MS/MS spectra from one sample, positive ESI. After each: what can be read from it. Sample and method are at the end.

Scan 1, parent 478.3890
(88.1131, 25)
(149.0228, 100) C8H5O3+
(167.0335, 11) C8H7O4+
(209.0796, 4)
(279.1585, 6) C16H23O4+ loss of C13H29N
(383.3305, 6) C27H43O+ loss of C2H9NO3
(391.2841, 16) C24H39O4+ loss of C5H13N
(478.3888, 3) precursor
-> Best ion formula, uncertain: C29H52NO4+. tR 506 s.

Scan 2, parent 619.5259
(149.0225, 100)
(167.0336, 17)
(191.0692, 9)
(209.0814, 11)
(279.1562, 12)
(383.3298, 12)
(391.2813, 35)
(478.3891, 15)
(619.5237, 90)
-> Best ion formula, uncertain: C37H72NaO5+. A better scan would help confirm this. tR 507 s.

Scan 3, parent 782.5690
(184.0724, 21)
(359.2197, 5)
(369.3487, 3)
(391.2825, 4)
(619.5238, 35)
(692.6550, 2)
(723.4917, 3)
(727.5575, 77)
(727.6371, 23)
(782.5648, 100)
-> Best ion formula, uncertain: C44H81NO8P+. tR 507 s.

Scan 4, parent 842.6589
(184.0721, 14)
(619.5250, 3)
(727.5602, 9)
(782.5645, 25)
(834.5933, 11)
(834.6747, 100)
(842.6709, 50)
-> Best ion formula, uncertain: C48H93NO8P+. A better scan would help confirm this. Much of the strong signal is not assigned to this ion. tR 508 s.

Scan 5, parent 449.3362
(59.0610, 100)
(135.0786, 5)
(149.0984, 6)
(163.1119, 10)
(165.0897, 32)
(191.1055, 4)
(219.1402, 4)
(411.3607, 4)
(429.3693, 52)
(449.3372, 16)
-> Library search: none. No formula scored well. Low-mass fragments fit 163.1119 C11H15O+, 59.0610 C2H7N2+. tR 509 s.

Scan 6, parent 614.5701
(163.1096, 3)
(165.0883, 17)
(313.2735, 10) C19H37O3+
(341.3022, 13) C21H41O3+
(383.3338, 4)
(429.3166, 4)
(429.3698, 49)
(449.3362, 8)
(579.5323, 100) C37H71O4+ loss of H2O + NH3
(614.5754, 12) precursor
-> Best ion formula, uncertain: C37H76NO5+. tR 509 s.

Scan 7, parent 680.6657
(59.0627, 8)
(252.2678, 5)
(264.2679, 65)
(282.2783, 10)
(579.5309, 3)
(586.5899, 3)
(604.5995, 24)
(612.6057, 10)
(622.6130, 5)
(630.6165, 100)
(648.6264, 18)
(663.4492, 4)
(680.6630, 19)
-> Reads as inorganic or metal-containing ion. A better scan would help confirm this. tR 510 s.

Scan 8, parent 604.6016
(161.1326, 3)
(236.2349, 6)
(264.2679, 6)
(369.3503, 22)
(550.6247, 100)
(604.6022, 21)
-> Composition C40H78NO2+; not identified further. A better scan would help confirm this. Much of the strong signal is not assigned to this ion. tR 512 s.

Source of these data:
Species: Homo sapiens
Study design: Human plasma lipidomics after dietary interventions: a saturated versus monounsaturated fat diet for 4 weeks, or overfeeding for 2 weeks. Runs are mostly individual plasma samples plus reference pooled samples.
Material: plasma
Study: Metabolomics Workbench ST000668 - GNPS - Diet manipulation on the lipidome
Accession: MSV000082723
